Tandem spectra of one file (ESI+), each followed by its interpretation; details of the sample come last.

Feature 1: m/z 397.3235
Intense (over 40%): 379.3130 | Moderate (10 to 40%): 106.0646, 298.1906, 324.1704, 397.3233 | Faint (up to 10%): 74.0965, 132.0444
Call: Mass differences fit H2O to 379.3130. It comes off at 8.4 min.

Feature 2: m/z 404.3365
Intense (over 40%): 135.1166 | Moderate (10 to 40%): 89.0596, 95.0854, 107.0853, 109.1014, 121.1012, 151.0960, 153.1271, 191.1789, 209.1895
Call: Tentative formulas, best first: C22H46NO5+ (score 0.80, explains 65%). Top candidate: [M+NH4]+ of C22H42O5. If C22H46NO5+: fragments: 209.1895 C14H25O+, 191.1789 C14H23+, 153.1271 C10H17O+, 151.0960 C6H15O4+, 135.1166 C10H15+, 121.1012 C9H13+, 109.1014 C8H13+, 107.0853 C8H11+, 95.0854 C7H11+. It comes off at 8.7 min.

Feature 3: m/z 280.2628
Intense (over 40%): 245.2256 [C18H29+ (loss of H2O + NH3)], 263.2361 [C18H31O+ (loss of NH3)], 280.2625 [C18H34NO+ (precursor)] | Moderate (10 to 40%): 81.0694 [C6H9+], 95.0850 [C7H11+], 97.1007 [C7H13+], 109.1008 [C8H13+], 123.1165 [C9H15+] | Faint (up to 10%): 149.1318 [C11H17+], 161.1319
Call: A weak lead: FA 18:2 amide, C18H33NO, [M+H]+. (p = 0.63). It comes off at 10.5 min.

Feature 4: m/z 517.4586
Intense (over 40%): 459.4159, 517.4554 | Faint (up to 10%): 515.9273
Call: Tentative formulas, best first: C32H62NaO3+ (score 0.09, explains 58%). It comes off at 11.8 min.

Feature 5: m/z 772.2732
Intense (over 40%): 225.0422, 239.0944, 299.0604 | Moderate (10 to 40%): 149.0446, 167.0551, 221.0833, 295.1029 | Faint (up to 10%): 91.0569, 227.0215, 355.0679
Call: Reads as siloxane background ion. (p = 0.95). It comes off at 12.0 min.

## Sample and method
MS platform: LTQ Orbitrap Elite
Run details: run type: blank; method: LC-MS/MS positive mode, LTQ Orbitrap Elite
Data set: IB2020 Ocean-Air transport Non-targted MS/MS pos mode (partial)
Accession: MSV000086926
